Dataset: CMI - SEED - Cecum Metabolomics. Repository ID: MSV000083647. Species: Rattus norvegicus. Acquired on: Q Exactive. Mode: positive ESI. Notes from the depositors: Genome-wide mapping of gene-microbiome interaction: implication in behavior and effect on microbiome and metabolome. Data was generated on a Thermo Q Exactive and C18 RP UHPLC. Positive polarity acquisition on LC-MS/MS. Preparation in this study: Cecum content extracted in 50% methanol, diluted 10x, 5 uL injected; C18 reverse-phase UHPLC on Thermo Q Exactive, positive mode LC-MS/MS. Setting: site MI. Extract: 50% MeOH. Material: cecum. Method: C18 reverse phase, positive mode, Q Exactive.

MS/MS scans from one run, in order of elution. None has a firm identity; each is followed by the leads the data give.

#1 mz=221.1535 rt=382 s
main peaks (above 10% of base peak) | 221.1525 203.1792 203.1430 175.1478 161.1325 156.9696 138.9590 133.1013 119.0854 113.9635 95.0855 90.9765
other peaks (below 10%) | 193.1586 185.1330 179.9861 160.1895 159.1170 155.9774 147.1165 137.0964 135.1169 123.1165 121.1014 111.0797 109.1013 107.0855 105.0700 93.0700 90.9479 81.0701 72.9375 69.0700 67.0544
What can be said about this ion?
C14H21O2+; most likely C14H20O2 as [M+H]+. No structure assigned. Estimated probability 0.88.
Annotated peaks: 69.0700 C5H9+ (C9H12O2 lost); 93.0700 C7H9+ (C7H12O2 lost); 95.0855 C7H11+ (C7H10O2 lost); 105.0700 C8H9+ (C6H12O2 lost); 107.0855 C8H11+ (C6H10O2 lost); 111.0797 C7H11O+ (C7H10O lost); 119.0854 C9H11+ (C5H10O2 lost); 121.1014 C9H13+ (C5H8O2 lost); 133.1013 C10H13+ (C4H8O2 lost); 147.1165 C11H15+ (C3H6O2 lost); 159.1170 C12H15+ (C2H6O2 lost); 161.1325 C12H17+ (C2H4O2 lost); 175.1478 C13H19+ (CH2O2 lost); 193.1586 C13H21O+ (CO lost); 203.1430 C14H19O+ (H2O lost); 221.1525 precursor

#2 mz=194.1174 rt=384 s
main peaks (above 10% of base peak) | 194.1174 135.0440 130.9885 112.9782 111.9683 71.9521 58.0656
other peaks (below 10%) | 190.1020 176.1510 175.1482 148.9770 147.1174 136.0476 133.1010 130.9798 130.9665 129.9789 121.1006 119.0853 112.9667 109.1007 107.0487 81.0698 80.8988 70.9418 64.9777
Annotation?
C11H16NO2+; most likely C11H16NO2 as [M]+. No structure assigned.

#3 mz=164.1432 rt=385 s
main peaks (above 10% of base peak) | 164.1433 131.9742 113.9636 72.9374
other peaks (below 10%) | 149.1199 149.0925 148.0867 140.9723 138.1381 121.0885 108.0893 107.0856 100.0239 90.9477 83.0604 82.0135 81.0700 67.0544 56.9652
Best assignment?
Reads as inorganic or metal-containing ion. A better scan would help confirm this. Estimated probability 0.78.

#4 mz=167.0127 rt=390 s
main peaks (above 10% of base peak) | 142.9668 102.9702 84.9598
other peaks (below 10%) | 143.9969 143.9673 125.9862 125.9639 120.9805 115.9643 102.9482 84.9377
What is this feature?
Reads as inorganic or metal-containing ion. Estimated probability 0.80.

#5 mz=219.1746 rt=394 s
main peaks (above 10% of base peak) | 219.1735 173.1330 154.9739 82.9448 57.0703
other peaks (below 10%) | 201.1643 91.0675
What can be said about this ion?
Tentative composition C15H23O+. A better scan would help confirm this. Estimated probability 0.88.
Annotated peaks: 57.0703 C4H9+ (C11H14O lost); 173.1330 C13H17+ (C2H6O lost); 201.1643 C15H21+ (H2O lost); 219.1735 precursor

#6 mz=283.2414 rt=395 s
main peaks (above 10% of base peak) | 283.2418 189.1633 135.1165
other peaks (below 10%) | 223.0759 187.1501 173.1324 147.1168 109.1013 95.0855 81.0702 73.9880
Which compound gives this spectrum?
[M+H-2H2O]+ of C21H34O2; best candidate, uncertain: 3alpha-hydroxy-5alpha-pregnan-20-one, CC(=O)C1CCC2C3CCC4CC(O)CCC4(C)C3CCC12C. Likely class: Steroids and steroid derivatives. Estimated probability 0.51.
Structure candidates, most likely first: 3alpha-hydroxy-5alpha-pregnan-20-one, CC(=O)C1CCC2C3CCC4CC(O)CCC4(C)C3CCC12C as [M+H-2H2O]+ 0.51; Allylestrenol, C=CCC1(O)CCC2C3CCC4=CCCCC4C3CCC21C as [M+H-H2O]+ 0.08; something else 0.41
Annotated peaks: 81.0702 C6H9+; 95.0855 C7H11+ (C14H20 lost); 109.1013 C8H13+ (C13H18 lost); 135.1165 C10H15+ (C11H16 lost); 147.1168 C11H15+ (C10H16 lost); 173.1324 C13H17+ (C8H14 lost); 189.1633 C14H21+ (C7H10 lost); 283.2418 precursor

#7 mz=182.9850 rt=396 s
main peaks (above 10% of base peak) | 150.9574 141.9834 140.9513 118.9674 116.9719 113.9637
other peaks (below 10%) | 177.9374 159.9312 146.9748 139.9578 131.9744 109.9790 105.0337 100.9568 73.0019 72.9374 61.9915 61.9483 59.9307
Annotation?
Reads as inorganic or metal-containing ion. Estimated probability 0.80.

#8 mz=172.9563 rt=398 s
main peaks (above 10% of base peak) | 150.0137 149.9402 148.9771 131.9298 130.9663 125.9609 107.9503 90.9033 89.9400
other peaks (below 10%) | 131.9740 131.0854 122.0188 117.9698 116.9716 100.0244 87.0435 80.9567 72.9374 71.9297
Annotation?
Reads as inorganic or metal-containing ion. Estimated probability 0.80.

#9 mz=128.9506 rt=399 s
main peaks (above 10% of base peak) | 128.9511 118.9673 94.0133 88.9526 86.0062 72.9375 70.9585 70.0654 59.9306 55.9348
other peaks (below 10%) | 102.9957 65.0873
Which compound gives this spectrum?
Reads as inorganic or metal-containing ion. A better scan would help confirm this. Estimated probability 0.78.

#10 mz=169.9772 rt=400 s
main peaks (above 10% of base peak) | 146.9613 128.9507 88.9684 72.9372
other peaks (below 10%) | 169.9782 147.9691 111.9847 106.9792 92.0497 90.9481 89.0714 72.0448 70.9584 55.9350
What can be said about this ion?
Reads as inorganic or metal-containing ion. Estimated probability 0.80.

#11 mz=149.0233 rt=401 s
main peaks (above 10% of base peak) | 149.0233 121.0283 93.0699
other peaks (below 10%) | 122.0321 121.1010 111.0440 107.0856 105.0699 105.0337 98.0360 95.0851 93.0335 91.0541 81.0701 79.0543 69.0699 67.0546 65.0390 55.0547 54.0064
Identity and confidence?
The ion is C8H5O3+.

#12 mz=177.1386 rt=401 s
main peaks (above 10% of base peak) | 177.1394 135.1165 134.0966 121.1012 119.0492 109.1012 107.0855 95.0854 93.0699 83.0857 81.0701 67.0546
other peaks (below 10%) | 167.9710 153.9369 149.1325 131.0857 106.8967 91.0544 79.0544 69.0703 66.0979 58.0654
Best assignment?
C11H17N2+; most likely C11H16N2 as [M+H]+. No structure assigned. Estimated probability 0.88.
Structure candidates for C11H16N2 [M+H]+, most likely first: 1-(3-Methylphenyl)piperazine, Cc1cccc(N2CCNCC2)c1 0.10; 1-(4-methylphenyl)piperazine, Cc1ccc(N2CCNCC2)cc1 0.06; Ortho-Methylphenylpiperazine, Cc1ccccc1N1CCNCC1 0.04; something else 0.80
Annotated peaks: 58.0654 C3H8N+ (C8H9N lost); 67.0546 C5H7+ (C6H10N2 lost); 69.0703 C5H9+ (C6H8N2 lost); 79.0544 C6H7+ (C5H10N2 lost); 81.0701 C6H9+ (C5H8N2 lost); 83.0857 C6H11+ (C5H6N2 lost); 91.0544 C7H7+ (C4H10N2 lost); 93.0699 C7H9+ (C4H8N2 lost); 95.0854 C7H11+ (C4H6N2 lost); 107.0855 C8H11+ (C3H6N2 lost); 109.1012 C8H13+ (C3H4N2 lost); 121.1012 C9H13+ (C2H4N2 lost); 131.0857 C10H11+ (CH6N2 lost); 134.0966 C9H12N+ (C2H5N lost); 135.1165 C10H15+ (CH2N2 lost); 177.1394 precursor

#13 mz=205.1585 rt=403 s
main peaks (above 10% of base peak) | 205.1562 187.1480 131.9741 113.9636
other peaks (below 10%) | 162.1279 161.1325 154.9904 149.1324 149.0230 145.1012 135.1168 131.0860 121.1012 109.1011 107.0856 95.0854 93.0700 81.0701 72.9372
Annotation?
The ion is C14H21O+. Some main peaks are unassigned, so the spectrum may be mixed.

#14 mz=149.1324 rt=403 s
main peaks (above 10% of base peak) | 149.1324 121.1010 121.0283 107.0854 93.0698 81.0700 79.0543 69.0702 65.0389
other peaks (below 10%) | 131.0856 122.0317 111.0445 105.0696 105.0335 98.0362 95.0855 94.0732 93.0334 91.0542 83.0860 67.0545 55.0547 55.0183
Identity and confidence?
The ion is C11H17+. Estimated probability 1.00.
Annotated peaks: 55.0547 C4H7+ (C7H10 lost); 65.0389 C5H5+ (C6H12 lost); 67.0545 C5H7+ (C6H10 lost); 69.0702 C5H9+ (C6H8 lost); 79.0543 C6H7+ (C5H10 lost); 81.0700 C6H9+ (C5H8 lost); 91.0542 C7H7+ (C4H10 lost); 93.0698 C7H9+ (C4H8 lost); 95.0855 C7H11+ (C4H6 lost); 107.0854 C8H11+ (C3H6 lost); 121.1010 C9H13+ (C2H4 lost); 149.1324 precursor

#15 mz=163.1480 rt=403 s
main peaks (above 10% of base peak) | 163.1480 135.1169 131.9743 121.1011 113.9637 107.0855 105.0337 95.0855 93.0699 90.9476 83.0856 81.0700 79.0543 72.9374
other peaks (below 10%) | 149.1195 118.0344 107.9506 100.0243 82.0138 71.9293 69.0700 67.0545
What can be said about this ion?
The ion is C12H19+. Estimated probability 0.99.
Annotated peaks: 69.0700 C5H9+ (C7H10 lost); 79.0543 C6H7+ (C6H12 lost); 81.0700 C6H9+ (C6H10 lost); 83.0856 C6H11+ (C6H8 lost); 93.0699 C7H9+ (C5H10 lost); 95.0855 C7H11+ (C5H8 lost); 107.0855 C8H11+ (C4H8 lost); 121.1011 C9H13+ (C3H6 lost); 135.1169 C10H15+ (C2H4 lost); 163.1480 precursor

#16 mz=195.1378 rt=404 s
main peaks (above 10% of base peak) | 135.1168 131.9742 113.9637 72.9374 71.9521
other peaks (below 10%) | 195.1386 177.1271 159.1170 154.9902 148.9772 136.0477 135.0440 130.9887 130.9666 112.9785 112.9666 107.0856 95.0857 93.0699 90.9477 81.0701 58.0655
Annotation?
C12H19O2+; most likely C12H18O2 as [M+H]+. No structure assigned. Some main peaks are unassigned, so the spectrum may be mixed.
